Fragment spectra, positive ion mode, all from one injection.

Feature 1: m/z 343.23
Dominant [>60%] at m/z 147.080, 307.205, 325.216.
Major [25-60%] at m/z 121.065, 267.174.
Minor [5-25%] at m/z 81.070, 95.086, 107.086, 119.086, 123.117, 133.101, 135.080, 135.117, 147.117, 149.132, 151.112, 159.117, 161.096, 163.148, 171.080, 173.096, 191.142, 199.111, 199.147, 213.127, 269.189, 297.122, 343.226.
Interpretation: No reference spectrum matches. No formula scored well. Low-mass fragments fit 163.148 C12H19+, 151.112 C10H15O+, 149.132 C11H17+, 135.117 C10H15+, 135.080 C9H11O+, 133.101 C10H13+, 123.117 C9H15+, 121.065 C8H9O+, 119.086 C9H11+, 107.086 C8H11+, 95.086 C7H11+, 81.070 C6H9+. Retention 271 s.

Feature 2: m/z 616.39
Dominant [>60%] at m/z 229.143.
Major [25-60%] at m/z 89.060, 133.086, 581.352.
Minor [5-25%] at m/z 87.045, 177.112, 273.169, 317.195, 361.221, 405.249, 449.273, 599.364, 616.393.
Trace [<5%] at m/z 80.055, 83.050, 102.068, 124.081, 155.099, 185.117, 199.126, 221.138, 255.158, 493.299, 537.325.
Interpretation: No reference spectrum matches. No formula scored well. Low-mass fragments fit 133.086 C6H13O3+, 89.060 C4H9O2+, 87.045 C4H7O2+. Retention 281 s.

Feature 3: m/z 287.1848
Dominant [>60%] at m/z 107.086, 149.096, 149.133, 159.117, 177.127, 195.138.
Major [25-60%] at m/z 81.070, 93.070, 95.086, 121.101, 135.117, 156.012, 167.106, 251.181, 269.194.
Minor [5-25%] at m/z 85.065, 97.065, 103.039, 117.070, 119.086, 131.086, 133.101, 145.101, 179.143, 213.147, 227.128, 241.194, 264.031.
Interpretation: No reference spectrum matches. No formula scored well. Low-mass fragments fit 149.133 C11H17+, 135.117 C10H15+, 133.101 C10H13+, 131.086 C10H11+, 121.101 C9H13+, 119.086 C9H11+, 117.070 C9H9+, 107.086 C8H11+, 103.039 C4H7O3+, 97.065 C6H9O+, 95.086 C7H11+, 93.070 C7H9+, 85.065 C5H9O+, 81.070 C6H9+. Retention 279 s.

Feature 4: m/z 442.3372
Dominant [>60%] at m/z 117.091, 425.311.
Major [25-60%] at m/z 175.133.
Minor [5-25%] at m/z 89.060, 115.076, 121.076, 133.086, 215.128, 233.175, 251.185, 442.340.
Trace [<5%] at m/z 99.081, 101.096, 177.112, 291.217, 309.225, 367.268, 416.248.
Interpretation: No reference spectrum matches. No formula scored well. Low-mass fragments fit 133.086 C6H13O3+, 121.076 C7H9N2+, 117.091 C6H13O2+, 115.076 C6H11O2+, 89.060 C4H9O2+. Retention 278 s.

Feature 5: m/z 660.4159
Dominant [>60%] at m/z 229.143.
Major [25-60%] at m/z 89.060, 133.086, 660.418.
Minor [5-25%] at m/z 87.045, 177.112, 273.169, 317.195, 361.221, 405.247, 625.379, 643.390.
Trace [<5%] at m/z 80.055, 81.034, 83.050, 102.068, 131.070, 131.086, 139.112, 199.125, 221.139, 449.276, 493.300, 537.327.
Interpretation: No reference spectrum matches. No formula scored well. Low-mass fragments fit 133.086 C6H13O3+, 89.060 C4H9O2+, 87.045 C4H7O2+. Retention 282 s.

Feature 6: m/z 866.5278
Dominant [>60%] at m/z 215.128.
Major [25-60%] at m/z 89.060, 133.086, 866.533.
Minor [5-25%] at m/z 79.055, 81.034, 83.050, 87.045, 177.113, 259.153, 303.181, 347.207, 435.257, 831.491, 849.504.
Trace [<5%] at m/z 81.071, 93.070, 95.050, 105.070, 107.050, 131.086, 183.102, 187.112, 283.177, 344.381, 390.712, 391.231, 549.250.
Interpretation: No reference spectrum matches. No formula scored well. Low-mass fragments fit 133.086 C6H13O3+, 89.060 C4H9O2+. Retention 276 s.

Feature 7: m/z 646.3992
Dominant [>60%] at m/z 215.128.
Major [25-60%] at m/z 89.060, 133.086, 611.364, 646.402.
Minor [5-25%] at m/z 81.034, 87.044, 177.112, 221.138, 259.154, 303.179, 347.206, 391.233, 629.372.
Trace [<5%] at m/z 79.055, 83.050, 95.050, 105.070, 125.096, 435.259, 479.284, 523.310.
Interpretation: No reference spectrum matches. No formula scored well. Low-mass fragments fit 133.086 C6H13O3+, 89.060 C4H9O2+, 87.044 C4H7O2+, 81.034 C5H5O+. Retention 271 s.

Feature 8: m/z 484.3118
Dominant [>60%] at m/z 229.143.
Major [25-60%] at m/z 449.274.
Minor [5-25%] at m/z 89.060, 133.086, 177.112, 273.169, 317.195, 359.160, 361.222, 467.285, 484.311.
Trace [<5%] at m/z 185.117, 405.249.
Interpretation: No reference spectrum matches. No formula scored well. Low-mass fragments fit 133.086 C6H13O3+, 89.060 C4H9O2+. Retention 274 s.

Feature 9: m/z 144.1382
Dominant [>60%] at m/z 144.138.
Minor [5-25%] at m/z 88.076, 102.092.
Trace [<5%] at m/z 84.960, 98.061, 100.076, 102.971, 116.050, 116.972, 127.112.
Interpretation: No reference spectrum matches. No formula scored well. Low-mass fragments fit 102.092 C5H12NO+, 88.076 C4H10NO+. Retention 272 s.

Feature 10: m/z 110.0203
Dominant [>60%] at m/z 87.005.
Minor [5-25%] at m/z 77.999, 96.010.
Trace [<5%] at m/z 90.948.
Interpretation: Probably not a sample metabolite as such: magnesium adduct ion, MgC2H4N3O+. Estimated probability 0.92. Retention 282 s.

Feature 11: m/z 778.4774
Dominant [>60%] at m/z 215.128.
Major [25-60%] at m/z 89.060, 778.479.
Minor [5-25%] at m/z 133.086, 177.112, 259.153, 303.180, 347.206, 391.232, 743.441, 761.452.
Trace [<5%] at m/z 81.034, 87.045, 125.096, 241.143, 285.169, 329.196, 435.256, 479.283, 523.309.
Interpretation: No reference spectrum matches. No formula scored well. Low-mass fragments fit 133.086 C6H13O3+, 89.060 C4H9O2+. Retention 272 s.

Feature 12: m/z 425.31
Dominant [>60%] at m/z 117.091.
Major [25-60%] at m/z 175.133.
Minor [5-25%] at m/z 115.076, 233.174, 425.310.
Trace [<5%] at m/z 89.060, 99.081, 101.096, 121.076, 251.185, 390.268.
Interpretation: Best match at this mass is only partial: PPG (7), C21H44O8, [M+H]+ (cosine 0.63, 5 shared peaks). No formula scored well. Low-mass fragments fit 117.091 C6H13O2+, 115.076 C6H11O2+. Retention 280 s.

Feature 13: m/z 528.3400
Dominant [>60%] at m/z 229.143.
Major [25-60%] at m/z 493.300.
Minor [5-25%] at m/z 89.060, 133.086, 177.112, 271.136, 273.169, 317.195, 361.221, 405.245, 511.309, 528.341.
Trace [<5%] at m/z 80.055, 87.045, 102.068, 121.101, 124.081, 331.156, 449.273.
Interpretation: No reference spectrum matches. No formula scored well. Low-mass fragments fit 133.086 C6H13O3+, 89.060 C4H9O2+. Retention 277 s.

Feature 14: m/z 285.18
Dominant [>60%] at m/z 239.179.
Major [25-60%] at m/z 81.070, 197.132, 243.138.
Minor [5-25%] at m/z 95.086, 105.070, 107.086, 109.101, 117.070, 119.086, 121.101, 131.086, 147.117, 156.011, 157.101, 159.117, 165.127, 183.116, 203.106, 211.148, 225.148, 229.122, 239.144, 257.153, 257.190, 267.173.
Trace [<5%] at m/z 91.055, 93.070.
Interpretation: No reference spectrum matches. No formula scored well. Low-mass fragments fit 165.127 C11H17O+, 147.117 C11H15+, 121.101 C9H13+, 119.086 C9H11+, 109.101 C8H13+, 107.086 C8H11+, 105.070 C8H9+, 95.086 C7H11+, 81.070 C6H9+. Retention 272 s.

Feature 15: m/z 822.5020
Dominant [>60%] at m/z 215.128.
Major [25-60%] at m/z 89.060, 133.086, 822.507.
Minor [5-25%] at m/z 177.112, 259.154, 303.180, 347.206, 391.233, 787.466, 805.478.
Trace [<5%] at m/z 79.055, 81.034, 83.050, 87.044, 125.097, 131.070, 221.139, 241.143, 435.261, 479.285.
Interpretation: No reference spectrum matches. No formula scored well. Low-mass fragments fit 133.086 C6H13O3+, 89.060 C4H9O2+. Retention 274 s.

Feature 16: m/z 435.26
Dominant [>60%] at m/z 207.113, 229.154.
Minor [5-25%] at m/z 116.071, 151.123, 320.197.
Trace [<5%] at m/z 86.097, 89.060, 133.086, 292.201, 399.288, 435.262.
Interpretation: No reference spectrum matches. No formula scored well. Low-mass fragments fit 151.123 C9H15N2+, 116.071 C5H10NO2+. Retention 280 s.

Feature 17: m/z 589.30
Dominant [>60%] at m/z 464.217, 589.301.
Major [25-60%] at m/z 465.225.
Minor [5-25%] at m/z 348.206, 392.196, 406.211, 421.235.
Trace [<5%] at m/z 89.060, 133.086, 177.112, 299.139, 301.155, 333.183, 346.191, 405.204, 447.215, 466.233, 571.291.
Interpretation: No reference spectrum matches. No formula scored well. Low-mass fragments fit 133.086 C6H13O3+, 89.060 C4H9O2+. Retention 280 s.

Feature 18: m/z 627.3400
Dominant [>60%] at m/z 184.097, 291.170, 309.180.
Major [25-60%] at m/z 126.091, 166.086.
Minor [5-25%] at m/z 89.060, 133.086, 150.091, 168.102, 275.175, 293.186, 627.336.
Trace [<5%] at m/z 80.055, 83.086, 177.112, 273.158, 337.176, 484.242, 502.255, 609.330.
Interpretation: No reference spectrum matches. No formula scored well. Low-mass fragments fit 150.091 C9H12NO+, 133.086 C6H13O3+, 126.091 C7H12NO+, 89.060 C4H9O2+. Retention 273 s.

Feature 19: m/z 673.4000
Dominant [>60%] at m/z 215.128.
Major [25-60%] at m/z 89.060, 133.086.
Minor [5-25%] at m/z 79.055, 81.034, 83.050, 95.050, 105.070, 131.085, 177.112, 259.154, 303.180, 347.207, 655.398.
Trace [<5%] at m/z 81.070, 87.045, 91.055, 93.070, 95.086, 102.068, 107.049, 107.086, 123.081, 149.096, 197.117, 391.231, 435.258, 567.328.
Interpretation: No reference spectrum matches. No formula scored well. Low-mass fragments fit 133.086 C6H13O3+, 131.085 C10H11+, 105.070 C8H9+, 95.050 C6H7O+, 89.060 C4H9O2+, 83.050 C5H7O+, 81.034 C5H5O+, 79.055 C6H7+. Retention 271 s.

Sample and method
Organism or sample type: Homo sapiens
Instrument: Q Exactive
Run details: method: Q Exactive; material: feces
Data set: AMG SeedGrant
Keywords: fecal, American gut, uk gut
